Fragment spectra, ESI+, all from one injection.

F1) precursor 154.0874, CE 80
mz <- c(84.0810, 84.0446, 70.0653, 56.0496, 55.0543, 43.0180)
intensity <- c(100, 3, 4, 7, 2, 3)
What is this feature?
Ion formula C8H12NO2+; adduct and structure open. Estimated probability 0.92.
Possible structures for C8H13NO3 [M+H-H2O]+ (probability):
  1-acetylpiperidine-2-carboxylic acid, CC(=O)N1CCCCC1C(=O)O (0.21)
  other (0.79)
Peak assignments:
  84.0810 C5H10N+ (C3H2O2 lost)
  56.0496 C3H6N+ (C5H6O2 lost)

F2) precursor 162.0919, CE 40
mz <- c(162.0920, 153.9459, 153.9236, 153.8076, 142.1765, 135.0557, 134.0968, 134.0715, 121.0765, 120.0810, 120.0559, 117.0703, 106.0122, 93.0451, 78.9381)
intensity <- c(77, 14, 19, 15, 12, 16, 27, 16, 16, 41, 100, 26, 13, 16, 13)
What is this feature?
Ion C10H12NO+, likely [M+H]+ of C10H11NO; structure open.

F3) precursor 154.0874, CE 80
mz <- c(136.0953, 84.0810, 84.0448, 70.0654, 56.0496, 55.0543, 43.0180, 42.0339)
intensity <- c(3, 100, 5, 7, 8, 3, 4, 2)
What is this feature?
Ion formula C8H12NO2+; adduct and structure open. Estimated probability 0.92.
Possible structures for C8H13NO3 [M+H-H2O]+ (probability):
  1-acetylpiperidine-2-carboxylic acid, CC(=O)N1CCCCC1C(=O)O (0.21)
  other (0.79)
Peak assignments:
  84.0810 C5H10N+ (C3H2O2 lost)
  84.0448 C4H6NO+ (C4H6O lost)
  70.0654 C4H8N+ (C4H4O2 lost)
  56.0496 C3H6N+ (C5H6O2 lost)
  43.0180 C2H3O+

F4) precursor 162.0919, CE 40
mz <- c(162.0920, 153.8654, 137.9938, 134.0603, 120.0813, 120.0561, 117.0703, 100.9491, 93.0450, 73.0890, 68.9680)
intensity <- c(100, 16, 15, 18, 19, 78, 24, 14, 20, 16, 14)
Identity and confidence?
Tentative composition C10H12NO+. A better scan would help confirm this.

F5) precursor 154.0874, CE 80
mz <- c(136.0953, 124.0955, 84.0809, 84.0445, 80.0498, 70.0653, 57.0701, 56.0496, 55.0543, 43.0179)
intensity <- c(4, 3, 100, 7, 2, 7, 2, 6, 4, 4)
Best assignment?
Ion formula C8H12NO2+; adduct and structure open. Estimated probability 0.92.
Possible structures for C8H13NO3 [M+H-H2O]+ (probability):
  1-acetylpiperidine-2-carboxylic acid, CC(=O)N1CCCCC1C(=O)O (0.21)
  other (0.79)
Peak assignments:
  84.0809 C5H10N+ (C3H2O2 lost)
  84.0445 C4H6NO+ (C4H6O lost)
  70.0653 C4H8N+ (C4H4O2 lost)
  56.0496 C3H6N+ (C5H6O2 lost)
  43.0179 C2H3O+

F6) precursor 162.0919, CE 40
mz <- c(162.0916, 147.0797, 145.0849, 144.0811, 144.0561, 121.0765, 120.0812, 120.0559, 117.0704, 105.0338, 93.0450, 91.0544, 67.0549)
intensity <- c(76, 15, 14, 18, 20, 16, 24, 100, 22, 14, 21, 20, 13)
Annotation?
Tentative composition C10H12NO+.

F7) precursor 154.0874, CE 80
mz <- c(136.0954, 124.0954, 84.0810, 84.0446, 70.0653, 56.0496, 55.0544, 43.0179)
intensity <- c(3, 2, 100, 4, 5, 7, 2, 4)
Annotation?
Ion formula C8H12NO2+; adduct and structure open. Estimated probability 0.92.
Possible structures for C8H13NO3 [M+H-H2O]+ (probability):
  1-acetylpiperidine-2-carboxylic acid, CC(=O)N1CCCCC1C(=O)O (0.21)
  other (0.79)
Peak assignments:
  84.0810 C5H10N+ (C3H2O2 lost)
  70.0653 C4H8N+ (C4H4O2 lost)
  56.0496 C3H6N+ (C5H6O2 lost)

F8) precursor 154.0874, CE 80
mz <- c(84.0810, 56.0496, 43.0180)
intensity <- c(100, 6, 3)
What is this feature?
Ion formula C8H12NO2+; adduct and structure open. Estimated probability 0.92.
Possible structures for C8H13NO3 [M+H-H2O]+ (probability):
  1-acetylpiperidine-2-carboxylic acid, CC(=O)N1CCCCC1C(=O)O (0.21)
  other (0.79)
Peak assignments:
  84.0810 C5H10N+ (C3H2O2 lost)
  56.0496 C3H6N+ (C5H6O2 lost)

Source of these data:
Organism: Bacteroides uniformis
Mass spectrometer: Thermo Orbitrap Exploris 480
Preparation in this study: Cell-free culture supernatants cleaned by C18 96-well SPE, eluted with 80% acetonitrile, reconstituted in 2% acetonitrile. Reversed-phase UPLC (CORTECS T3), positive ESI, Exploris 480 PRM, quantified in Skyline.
Run details: material: culture supernatant; strain: strain B8; medium: tryptic soy broth; chromatography: Reversed phase; CORTECS UPLC T3 (50 x 2.1mm, 1.6um); condition: MECFS
Data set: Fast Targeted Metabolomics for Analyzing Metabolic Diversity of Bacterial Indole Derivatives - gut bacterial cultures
